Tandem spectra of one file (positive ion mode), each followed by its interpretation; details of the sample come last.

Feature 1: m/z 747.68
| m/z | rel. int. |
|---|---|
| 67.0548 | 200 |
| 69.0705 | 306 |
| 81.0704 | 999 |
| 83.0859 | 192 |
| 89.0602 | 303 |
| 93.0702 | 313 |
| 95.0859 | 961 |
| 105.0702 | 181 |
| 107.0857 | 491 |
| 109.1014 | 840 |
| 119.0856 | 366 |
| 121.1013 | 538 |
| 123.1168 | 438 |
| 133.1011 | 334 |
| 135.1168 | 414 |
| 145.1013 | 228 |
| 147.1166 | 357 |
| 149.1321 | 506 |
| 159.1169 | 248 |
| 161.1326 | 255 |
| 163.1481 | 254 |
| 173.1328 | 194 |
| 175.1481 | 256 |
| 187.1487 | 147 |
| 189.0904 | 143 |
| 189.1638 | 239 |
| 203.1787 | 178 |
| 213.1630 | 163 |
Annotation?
By mass alone: 119.0856 C9H11+, 109.1014 C8H13+, 107.0857 C8H11+, 105.0702 C8H9+, 95.0859 C7H11+, 93.0702 C7H9+, 89.0602 C4H9O2+, 83.0859 C6H11+, 81.0704 C6H9+, 69.0705 C5H9+, 67.0548 C5H7+. Possible markers: 89.0602 (polyethylene glycol unit). No confident formula. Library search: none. Observed at 543 s.

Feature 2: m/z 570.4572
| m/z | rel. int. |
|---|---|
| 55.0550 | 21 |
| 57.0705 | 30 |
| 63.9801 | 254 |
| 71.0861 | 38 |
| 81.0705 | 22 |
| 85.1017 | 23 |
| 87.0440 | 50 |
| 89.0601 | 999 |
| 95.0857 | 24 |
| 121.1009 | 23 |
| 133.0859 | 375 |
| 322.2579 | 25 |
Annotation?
By mass alone: 89.0601 C4H9O2+. Possible markers: 89.0601 (polyethylene glycol unit). No confident formula. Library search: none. Observed at 544 s.

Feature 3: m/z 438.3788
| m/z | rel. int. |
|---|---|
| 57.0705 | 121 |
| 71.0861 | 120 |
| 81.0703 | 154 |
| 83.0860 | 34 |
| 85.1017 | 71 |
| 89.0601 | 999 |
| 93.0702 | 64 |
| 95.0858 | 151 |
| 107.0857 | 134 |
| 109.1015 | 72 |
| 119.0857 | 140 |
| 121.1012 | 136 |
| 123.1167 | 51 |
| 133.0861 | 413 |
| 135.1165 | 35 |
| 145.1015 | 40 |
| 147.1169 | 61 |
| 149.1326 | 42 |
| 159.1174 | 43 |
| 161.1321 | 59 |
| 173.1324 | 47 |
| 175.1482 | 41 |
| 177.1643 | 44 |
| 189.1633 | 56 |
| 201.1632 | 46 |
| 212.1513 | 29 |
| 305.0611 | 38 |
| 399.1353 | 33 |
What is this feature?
By mass alone: 119.0857 C9H11+, 109.1015 C8H13+, 107.0857 C8H11+, 95.0858 C7H11+, 93.0702 C7H9+, 89.0601 C4H9O2+, 85.1017 C6H13+, 81.0703 C6H9+, 71.0861 C5H11+, 57.0705 C4H9+. Possible markers: 89.0601 (polyethylene glycol unit). No confident formula. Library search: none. Observed at 544 s.

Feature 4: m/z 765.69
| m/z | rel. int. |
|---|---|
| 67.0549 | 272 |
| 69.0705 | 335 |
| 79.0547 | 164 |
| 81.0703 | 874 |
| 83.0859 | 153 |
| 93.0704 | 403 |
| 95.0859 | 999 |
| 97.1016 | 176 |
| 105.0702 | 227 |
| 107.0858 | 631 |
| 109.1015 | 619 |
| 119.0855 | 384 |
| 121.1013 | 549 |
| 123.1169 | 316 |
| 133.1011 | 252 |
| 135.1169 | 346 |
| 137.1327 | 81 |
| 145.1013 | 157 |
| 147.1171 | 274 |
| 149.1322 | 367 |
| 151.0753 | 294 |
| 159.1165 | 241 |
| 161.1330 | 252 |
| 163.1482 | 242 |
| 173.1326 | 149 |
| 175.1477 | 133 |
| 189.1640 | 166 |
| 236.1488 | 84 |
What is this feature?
By mass alone: 137.1327 C10H17+, 119.0855 C9H11+, 109.1015 C8H13+, 107.0858 C8H11+, 105.0702 C8H9+, 97.1016 C7H13+, 95.0859 C7H11+, 93.0704 C7H9+, 83.0859 C6H11+, 81.0703 C6H9+, 79.0547 C6H7+, 69.0705 C5H9+, 67.0549 C5H7+. No confident formula. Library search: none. Observed at 550 s.

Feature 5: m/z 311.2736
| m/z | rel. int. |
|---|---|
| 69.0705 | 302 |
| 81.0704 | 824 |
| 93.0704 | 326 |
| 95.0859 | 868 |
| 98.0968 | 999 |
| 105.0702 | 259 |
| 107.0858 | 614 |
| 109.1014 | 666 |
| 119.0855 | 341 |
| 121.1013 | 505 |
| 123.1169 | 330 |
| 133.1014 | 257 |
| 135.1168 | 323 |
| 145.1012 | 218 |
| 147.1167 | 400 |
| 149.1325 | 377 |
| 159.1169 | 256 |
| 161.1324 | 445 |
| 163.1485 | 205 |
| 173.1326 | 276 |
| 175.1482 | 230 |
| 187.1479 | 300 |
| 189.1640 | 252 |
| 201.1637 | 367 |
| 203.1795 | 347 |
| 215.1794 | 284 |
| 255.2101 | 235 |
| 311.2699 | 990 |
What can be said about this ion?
By mass alone: 119.0855 C9H11+, 109.1014 C8H13+, 107.0858 C8H11+, 105.0702 C8H9+, 98.0968 C6H12N+, 95.0859 C7H11+, 93.0704 C7H9+, 81.0704 C6H9+, 69.0705 C5H9+. No confident formula. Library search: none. Observed at 553 s.

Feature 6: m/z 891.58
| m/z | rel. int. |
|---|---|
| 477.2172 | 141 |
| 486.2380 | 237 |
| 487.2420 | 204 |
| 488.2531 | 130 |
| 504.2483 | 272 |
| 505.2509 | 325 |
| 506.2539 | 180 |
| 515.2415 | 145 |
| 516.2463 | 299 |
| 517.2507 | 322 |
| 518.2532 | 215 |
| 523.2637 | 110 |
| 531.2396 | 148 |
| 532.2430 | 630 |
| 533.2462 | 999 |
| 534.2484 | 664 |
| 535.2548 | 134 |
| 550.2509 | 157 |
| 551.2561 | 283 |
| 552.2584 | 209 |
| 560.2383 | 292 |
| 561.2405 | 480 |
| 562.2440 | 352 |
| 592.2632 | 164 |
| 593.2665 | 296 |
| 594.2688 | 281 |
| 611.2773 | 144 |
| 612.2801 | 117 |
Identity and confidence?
No confident formula. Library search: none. Observed at 569 s.

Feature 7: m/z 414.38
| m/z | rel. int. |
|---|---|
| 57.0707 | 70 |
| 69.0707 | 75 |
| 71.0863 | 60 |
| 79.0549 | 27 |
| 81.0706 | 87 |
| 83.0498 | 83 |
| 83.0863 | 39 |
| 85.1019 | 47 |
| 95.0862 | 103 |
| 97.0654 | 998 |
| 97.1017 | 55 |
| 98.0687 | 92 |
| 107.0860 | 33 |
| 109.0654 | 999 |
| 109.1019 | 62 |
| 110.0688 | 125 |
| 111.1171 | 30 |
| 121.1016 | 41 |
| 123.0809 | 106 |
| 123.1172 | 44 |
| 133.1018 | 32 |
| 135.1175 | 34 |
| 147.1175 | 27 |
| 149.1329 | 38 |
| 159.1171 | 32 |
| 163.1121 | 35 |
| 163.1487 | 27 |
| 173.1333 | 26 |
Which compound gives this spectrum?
By mass alone: 123.0809 C8H11O+, 109.1019 C8H13+, 109.0654 C7H9O+, 97.1017 C7H13+, 97.0654 C6H9O+, 95.0862 C7H11+, 83.0498 C5H7O+, 81.0706 C6H9+, 71.0863 C5H11+, 69.0707 C5H9+. No confident formula. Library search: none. Observed at 598 s.

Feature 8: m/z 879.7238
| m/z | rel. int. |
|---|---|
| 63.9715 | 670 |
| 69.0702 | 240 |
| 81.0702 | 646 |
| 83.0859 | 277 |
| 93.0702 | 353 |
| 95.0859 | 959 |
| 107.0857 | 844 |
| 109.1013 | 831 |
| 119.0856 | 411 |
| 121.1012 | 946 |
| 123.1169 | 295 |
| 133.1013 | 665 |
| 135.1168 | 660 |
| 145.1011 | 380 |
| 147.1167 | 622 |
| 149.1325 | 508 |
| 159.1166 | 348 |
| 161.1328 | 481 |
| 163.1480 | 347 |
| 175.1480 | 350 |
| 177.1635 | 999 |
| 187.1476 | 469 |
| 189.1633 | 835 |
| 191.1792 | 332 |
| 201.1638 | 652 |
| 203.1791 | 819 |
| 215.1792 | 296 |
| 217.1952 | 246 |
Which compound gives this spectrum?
By mass alone: 119.0856 C9H11+, 109.1013 C8H13+, 107.0857 C8H11+, 95.0859 C7H11+, 93.0702 C7H9+, 83.0859 C6H11+, 81.0702 C6H9+, 69.0702 C5H9+. No confident formula. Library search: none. Observed at 604 s.

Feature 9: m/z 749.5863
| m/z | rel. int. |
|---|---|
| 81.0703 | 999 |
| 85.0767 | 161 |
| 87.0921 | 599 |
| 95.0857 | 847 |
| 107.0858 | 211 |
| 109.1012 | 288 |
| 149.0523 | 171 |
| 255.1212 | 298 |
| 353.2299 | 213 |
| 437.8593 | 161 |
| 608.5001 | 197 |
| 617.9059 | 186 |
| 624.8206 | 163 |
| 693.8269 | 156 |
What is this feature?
By mass alone: 109.1012 C8H13+, 107.0858 C8H11+, 95.0857 C7H11+, 87.0921 C4H11N2+, 85.0767 C4H9N2+, 81.0703 C6H9+. No confident formula. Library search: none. Observed at 604 s.

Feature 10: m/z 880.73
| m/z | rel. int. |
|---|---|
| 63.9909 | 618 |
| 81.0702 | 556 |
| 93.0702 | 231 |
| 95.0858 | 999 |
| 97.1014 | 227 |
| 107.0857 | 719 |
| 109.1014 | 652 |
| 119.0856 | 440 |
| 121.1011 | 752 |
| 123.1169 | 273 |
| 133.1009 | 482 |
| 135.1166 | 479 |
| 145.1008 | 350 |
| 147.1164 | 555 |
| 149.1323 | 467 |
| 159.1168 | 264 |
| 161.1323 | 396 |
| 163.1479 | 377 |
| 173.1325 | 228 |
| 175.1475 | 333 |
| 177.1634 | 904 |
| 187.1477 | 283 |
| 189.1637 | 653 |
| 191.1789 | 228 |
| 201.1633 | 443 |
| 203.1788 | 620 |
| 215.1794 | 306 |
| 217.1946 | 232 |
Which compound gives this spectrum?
By mass alone: 119.0856 C9H11+, 109.1014 C8H13+, 107.0857 C8H11+, 97.1014 C7H13+, 95.0858 C7H11+, 93.0702 C7H9+, 81.0702 C6H9+. No confident formula. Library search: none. Observed at 604 s.

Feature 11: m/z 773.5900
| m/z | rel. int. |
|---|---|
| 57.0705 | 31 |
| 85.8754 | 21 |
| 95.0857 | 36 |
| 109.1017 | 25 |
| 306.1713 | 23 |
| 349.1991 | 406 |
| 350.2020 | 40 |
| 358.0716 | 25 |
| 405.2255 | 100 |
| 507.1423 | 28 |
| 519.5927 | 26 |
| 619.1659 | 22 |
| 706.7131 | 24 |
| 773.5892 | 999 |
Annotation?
By mass alone: 109.1017 C8H13+, 95.0857 C7H11+, 57.0705 C4H9+. No confident formula. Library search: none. Observed at 607 s.

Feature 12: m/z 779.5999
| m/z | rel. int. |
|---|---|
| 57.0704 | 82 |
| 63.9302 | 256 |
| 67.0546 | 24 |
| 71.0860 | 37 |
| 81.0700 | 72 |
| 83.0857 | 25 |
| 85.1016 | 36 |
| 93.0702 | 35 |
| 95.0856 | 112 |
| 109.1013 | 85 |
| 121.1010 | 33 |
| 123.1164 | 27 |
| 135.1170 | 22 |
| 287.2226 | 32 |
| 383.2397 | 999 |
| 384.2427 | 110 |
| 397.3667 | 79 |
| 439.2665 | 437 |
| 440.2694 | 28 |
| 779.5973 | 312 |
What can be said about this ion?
By mass alone: 109.1013 C8H13+, 95.0856 C7H11+, 81.0700 C6H9+, 57.0704 C4H9+. No confident formula. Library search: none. Observed at 617 s.

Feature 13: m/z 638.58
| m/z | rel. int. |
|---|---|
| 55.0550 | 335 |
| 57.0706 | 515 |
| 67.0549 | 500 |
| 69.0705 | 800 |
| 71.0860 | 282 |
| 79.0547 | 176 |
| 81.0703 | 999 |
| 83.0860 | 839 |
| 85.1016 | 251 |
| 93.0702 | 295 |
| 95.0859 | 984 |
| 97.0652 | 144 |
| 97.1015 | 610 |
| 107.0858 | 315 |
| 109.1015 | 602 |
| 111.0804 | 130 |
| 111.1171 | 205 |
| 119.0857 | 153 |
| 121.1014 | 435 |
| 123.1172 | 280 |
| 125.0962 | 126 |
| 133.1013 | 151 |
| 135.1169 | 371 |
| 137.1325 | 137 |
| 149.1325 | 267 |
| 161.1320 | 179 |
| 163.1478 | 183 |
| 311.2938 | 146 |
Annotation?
Ion formula probably C40H77O5+. Observed at 620 s.

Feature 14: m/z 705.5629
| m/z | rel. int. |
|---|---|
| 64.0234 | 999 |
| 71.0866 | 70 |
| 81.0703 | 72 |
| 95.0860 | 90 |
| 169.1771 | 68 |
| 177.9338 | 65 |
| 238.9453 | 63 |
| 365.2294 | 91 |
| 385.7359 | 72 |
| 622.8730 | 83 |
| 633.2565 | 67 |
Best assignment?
By mass alone: 95.0860 C7H11+, 81.0703 C6H9+. No confident formula. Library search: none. Observed at 637 s.

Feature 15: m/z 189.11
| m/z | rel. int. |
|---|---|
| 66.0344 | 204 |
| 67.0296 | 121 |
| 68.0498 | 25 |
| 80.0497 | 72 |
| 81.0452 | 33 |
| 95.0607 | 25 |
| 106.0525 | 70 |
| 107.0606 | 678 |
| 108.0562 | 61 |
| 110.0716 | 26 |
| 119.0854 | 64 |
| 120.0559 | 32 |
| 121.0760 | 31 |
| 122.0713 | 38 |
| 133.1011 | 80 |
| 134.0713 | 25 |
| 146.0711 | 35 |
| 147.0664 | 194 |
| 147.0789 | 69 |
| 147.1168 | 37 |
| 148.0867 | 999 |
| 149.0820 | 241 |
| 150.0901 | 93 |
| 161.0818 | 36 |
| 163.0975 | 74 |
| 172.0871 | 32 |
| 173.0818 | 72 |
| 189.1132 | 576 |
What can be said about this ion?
By mass alone: 107.0606 C6H7N2+, 80.0497 C5H6N+, 67.0296 C3H3N2+, 66.0344 C4H4N+. No confident formula. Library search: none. Observed at 645 s.

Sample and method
Source: Euphorbiaceae
MS platform: Q-Exactive Plus
Preparation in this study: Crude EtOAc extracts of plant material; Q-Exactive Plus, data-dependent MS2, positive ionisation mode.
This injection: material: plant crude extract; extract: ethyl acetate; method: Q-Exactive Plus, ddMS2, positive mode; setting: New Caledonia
Study: New Caledonian Euphorbiaceae part1
Accession: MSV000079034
